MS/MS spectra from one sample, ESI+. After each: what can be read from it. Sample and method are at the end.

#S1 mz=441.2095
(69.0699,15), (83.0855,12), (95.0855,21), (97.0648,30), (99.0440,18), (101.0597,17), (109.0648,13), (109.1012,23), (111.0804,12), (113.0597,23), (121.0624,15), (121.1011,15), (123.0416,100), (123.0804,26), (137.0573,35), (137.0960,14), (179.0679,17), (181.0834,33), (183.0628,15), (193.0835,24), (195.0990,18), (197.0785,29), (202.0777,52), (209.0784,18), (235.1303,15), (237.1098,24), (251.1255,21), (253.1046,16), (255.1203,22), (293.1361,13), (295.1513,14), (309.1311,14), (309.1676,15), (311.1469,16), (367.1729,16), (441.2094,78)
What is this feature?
C20H34NaO9+; most likely C20H34O9 as [M+Na]+. No structure assigned. Estimated probability 0.89. It comes off at 760 s.
Assigned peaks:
69.0699 = C5H9+
83.0855 = C6H11+
95.0855 = C7H11+
97.0648 = C6H9O+
99.0440 = C5H7O2+
101.0597 = C5H9O2+
109.0648 = C7H9O+
109.1012 = C8H13+
111.0804 = C7H11O+
113.0597 = C6H9O2+
121.0624 = C6H10NaO+
137.0573 = C6H10NaO2+
179.0679 = C8H12NaO3+
181.0834 = C8H14NaO3+
183.0628 = C7H12NaO4+
193.0835 = C9H14NaO3+
195.0990 = C9H16NaO3+
197.0785 = C8H14NaO4+
209.0784 = C9H14NaO4+
235.1303 = C12H20NaO3+
237.1098 = C11H18NaO4+
251.1255 = C12H20NaO4+
253.1046 = C11H18NaO5+
255.1203 = C11H20NaO5+
293.1361 = C14H22NaO5+
295.1513 = C14H24NaO5+
309.1311 = C14H22NaO6+
309.1676 = C15H26NaO5+
311.1469 = C14H24NaO6+
367.1729 = C17H28NaO7+ loss of C3H6O2
441.2094 = precursor

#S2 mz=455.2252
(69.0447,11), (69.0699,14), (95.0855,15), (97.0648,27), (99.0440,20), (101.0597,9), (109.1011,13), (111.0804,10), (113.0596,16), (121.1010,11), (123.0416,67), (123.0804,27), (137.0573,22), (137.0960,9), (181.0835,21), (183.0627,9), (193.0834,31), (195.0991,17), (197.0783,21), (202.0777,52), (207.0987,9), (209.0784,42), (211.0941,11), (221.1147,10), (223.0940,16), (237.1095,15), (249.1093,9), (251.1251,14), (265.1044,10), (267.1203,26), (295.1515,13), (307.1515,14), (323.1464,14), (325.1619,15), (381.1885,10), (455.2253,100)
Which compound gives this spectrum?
C21H36NaO9+; most likely C21H36O9 as [M+Na]+. No structure assigned. Estimated probability 0.82. It comes off at 765 s.
Assigned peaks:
69.0699 = C5H9+
95.0855 = C7H11+
97.0648 = C6H9O+
99.0440 = C5H7O2+
101.0597 = C5H9O2+
109.1011 = C8H13+
111.0804 = C7H11O+
113.0596 = C6H9O2+
137.0573 = C6H10NaO2+
181.0835 = C8H14NaO3+
183.0627 = C7H12NaO4+
193.0834 = C9H14NaO3+
195.0991 = C9H16NaO3+
197.0783 = C8H14NaO4+
207.0987 = C10H16NaO3+
209.0784 = C9H14NaO4+
211.0941 = C9H16NaO4+
221.1147 = C11H18NaO3+
223.0940 = C10H16NaO4+
237.1095 = C11H18NaO4+
249.1093 = C12H18NaO4+
251.1251 = C12H20NaO4+
265.1044 = C12H18NaO5+
267.1203 = C12H20NaO5+
295.1515 = C14H24NaO5+
307.1515 = C15H24NaO5+
323.1464 = C15H24NaO6+
325.1619 = C15H26NaO6+
381.1885 = C18H30NaO7+ loss of C3H6O2
455.2253 = precursor

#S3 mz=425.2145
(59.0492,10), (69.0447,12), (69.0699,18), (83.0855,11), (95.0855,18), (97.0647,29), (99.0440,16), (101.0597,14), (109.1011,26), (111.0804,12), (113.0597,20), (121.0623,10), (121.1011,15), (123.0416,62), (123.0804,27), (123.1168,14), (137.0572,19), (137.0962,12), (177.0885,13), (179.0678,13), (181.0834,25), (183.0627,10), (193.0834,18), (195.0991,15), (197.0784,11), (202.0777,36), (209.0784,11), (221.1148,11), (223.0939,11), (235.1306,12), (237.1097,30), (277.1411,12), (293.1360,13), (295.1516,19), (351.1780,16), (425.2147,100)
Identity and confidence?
Tentative composition C20H34NaO8+. Estimated probability 0.62. It comes off at 781 s.
Assigned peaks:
59.0492 = C3H7O+
69.0699 = C5H9+
83.0855 = C6H11+
95.0855 = C7H11+
97.0647 = C6H9O+
99.0440 = C5H7O2+
101.0597 = C5H9O2+
109.1011 = C8H13+
111.0804 = C7H11O+
113.0597 = C6H9O2+
121.0623 = C6H10NaO+
137.0572 = C6H10NaO2+
177.0885 = C9H14NaO2+
179.0678 = C8H12NaO3+
181.0834 = C8H14NaO3+
183.0627 = C7H12NaO4+
193.0834 = C9H14NaO3+
195.0991 = C9H16NaO3+
197.0784 = C8H14NaO4+
209.0784 = C9H14NaO4+
221.1148 = C11H18NaO3+
223.0939 = C10H16NaO4+
235.1306 = C12H20NaO3+
237.1097 = C11H18NaO4+
277.1411 = C14H22NaO4+
293.1360 = C14H22NaO5+
295.1516 = C14H24NaO5+
351.1780 = C17H28NaO6+ loss of C3H6O2
425.2147 = precursor

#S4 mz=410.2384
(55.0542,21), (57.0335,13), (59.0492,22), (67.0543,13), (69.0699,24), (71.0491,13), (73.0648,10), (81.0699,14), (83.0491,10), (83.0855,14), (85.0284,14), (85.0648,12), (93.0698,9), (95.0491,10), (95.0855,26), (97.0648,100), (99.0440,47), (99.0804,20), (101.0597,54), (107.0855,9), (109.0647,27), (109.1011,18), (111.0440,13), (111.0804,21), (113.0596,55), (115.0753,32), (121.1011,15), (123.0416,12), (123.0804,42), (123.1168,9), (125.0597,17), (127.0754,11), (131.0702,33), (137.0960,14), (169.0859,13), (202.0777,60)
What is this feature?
C18H36NO9+; most likely C18H32O9 as [M+NH4]+. No structure assigned. Estimated probability 0.90. It comes off at 780 s.
Assigned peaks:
55.0542 = C4H7+
57.0335 = C3H5O+
59.0492 = C3H7O+
67.0543 = C5H7+
69.0699 = C5H9+
71.0491 = C4H7O+
73.0648 = C4H9O+
81.0699 = C6H9+
83.0491 = C5H7O+
83.0855 = C6H11+
85.0284 = C4H5O2+
85.0648 = C5H9O+
93.0698 = C7H9+
95.0491 = C6H7O+
95.0855 = C7H11+
97.0648 = C6H9O+
99.0440 = C5H7O2+
99.0804 = C6H11O+
101.0597 = C5H9O2+
107.0855 = C8H11+
109.0647 = C7H9O+
109.1011 = C8H13+
111.0440 = C6H7O2+
111.0804 = C7H11O+
113.0596 = C6H9O2+
115.0753 = C6H11O2+
125.0597 = C7H9O2+
127.0754 = C7H11O2+
131.0702 = C6H11O3+
169.0859 = C9H13O3+

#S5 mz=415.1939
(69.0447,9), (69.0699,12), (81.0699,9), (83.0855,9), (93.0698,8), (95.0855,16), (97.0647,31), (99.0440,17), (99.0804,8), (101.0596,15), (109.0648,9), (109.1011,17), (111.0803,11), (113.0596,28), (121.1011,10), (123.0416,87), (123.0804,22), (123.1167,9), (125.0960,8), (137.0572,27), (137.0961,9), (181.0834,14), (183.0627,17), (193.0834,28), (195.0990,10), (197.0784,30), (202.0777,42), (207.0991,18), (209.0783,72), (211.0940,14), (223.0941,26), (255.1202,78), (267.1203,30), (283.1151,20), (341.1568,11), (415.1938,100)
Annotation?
C18H32NaO9+; most likely C18H32O9 as [M+Na]+. No structure assigned. Estimated probability 0.78. It comes off at 757 s.
Assigned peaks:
69.0699 = C5H9+
81.0699 = C6H9+
83.0855 = C6H11+
93.0698 = C7H9+
95.0855 = C7H11+
97.0647 = C6H9O+
99.0440 = C5H7O2+
99.0804 = C6H11O+
101.0596 = C5H9O2+
109.0648 = C7H9O+
109.1011 = C8H13+
111.0803 = C7H11O+
113.0596 = C6H9O2+
137.0572 = C6H10NaO2+
181.0834 = C8H14NaO3+
183.0627 = C7H12NaO4+
193.0834 = C9H14NaO3+
195.0990 = C9H16NaO3+
197.0784 = C8H14NaO4+
207.0991 = C10H16NaO3+
209.0783 = C9H14NaO4+
211.0940 = C9H16NaO4+
223.0941 = C10H16NaO4+
255.1202 = C11H20NaO5+
267.1203 = C12H20NaO5+
283.1151 = C12H20NaO6+
341.1568 = C15H26NaO7+ loss of C3H6O2
415.1938 = precursor

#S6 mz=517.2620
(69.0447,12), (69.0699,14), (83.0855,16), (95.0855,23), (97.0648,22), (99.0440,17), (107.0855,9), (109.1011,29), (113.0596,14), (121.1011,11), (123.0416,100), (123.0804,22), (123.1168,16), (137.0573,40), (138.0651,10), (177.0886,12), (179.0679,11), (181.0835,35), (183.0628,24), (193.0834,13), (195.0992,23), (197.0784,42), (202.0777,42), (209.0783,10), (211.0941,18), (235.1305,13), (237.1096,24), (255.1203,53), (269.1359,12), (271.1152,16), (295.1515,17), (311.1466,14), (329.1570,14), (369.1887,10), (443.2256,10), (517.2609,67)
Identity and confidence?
Tentative composition C23H42NaO11+. This ion alone may not settle the call. Estimated probability 0.72. It comes off at 766 s.
Assigned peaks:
69.0699 = C5H9+
83.0855 = C6H11+
95.0855 = C7H11+
97.0648 = C6H9O+
99.0440 = C5H7O2+
107.0855 = C8H11+
109.1011 = C8H13+
113.0596 = C6H9O2+
137.0573 = C6H10NaO2+
177.0886 = C9H14NaO2+
179.0679 = C8H12NaO3+
181.0835 = C8H14NaO3+
183.0628 = C7H12NaO4+
193.0834 = C9H14NaO3+
195.0992 = C9H16NaO3+
197.0784 = C8H14NaO4+
209.0783 = C9H14NaO4+
211.0941 = C9H16NaO4+
235.1305 = C12H20NaO3+
237.1096 = C11H18NaO4+
255.1203 = C11H20NaO5+
269.1359 = C12H22NaO5+
271.1152 = C11H20NaO6+
295.1515 = C14H24NaO5+
311.1466 = C14H24NaO6+
329.1570 = C14H26NaO7+
369.1887 = C17H30NaO7+
443.2256 = C20H36NaO9+ loss of C3H6O2
517.2609 = precursor

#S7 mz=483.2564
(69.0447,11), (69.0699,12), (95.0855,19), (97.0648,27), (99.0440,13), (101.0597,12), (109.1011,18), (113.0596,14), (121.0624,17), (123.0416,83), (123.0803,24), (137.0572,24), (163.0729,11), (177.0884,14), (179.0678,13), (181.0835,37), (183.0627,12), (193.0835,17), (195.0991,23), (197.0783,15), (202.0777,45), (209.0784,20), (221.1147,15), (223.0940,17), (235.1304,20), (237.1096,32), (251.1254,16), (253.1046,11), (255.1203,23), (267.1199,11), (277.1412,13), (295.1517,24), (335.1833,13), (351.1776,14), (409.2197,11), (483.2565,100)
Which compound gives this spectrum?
By mass alone: 113.0596 C6H9O2+, 109.1011 C8H13+, 101.0597 C5H9O2+, 99.0440 C5H7O2+, 97.0648 C6H9O+, 95.0855 C7H11+, 69.0699 C5H9+, 69.0447 C3H5N2+. Formula candidates: C23H40NaO9+ (score 0.29, explains 100%). It comes off at 765 s.

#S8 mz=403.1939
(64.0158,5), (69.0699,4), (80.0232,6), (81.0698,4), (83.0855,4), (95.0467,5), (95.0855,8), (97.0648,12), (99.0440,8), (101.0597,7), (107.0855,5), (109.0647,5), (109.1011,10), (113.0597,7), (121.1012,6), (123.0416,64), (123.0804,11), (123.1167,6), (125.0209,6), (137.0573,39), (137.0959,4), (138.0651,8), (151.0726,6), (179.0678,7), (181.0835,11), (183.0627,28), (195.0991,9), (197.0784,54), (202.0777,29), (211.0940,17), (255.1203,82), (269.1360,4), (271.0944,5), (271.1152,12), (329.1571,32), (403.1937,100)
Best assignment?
Tentative composition C17H32NaO9+. Estimated probability 0.64. It comes off at 775 s.
Assigned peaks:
69.0699 = C5H9+
81.0698 = C6H9+
83.0855 = C6H11+
95.0467 = C4H8NaO+
95.0855 = C7H11+
97.0648 = C6H9O+
99.0440 = C5H7O2+
101.0597 = C5H9O2+
107.0855 = C8H11+
109.0647 = C7H9O+
109.1011 = C8H13+
113.0597 = C6H9O2+
125.0209 = C4H6NaO3+
137.0573 = C6H10NaO2+
151.0726 = C7H12NaO2+
179.0678 = C8H12NaO3+
181.0835 = C8H14NaO3+
183.0627 = C7H12NaO4+
195.0991 = C9H16NaO3+
197.0784 = C8H14NaO4+
211.0940 = C9H16NaO4+
255.1203 = C11H20NaO5+
269.1360 = C12H22NaO5+
271.1152 = C11H20NaO6+
329.1571 = C14H26NaO7+ loss of C3H6O2
403.1937 = precursor

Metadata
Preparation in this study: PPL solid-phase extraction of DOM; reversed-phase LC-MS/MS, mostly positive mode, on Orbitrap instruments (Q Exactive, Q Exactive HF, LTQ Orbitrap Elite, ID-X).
Method: laboratory 19
Run type: pooled QC
Data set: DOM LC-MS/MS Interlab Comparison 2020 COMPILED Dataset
